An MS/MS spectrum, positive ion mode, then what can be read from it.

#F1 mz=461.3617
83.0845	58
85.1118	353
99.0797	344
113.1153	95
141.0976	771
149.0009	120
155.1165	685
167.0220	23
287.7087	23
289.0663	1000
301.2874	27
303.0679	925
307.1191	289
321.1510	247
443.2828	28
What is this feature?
Ion formula probably C29H49O4+. A better scan would help confirm this. Some main peaks are unassigned, so the spectrum may be mixed. Observed at 16.9 min.

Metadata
Organism: Homo sapiens
MS platform: LTQ Velos ETD
Material: cerebrospinal fluid
Clinical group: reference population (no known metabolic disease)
Method: lipidomics LC-MS/MS positive mode
Dataset: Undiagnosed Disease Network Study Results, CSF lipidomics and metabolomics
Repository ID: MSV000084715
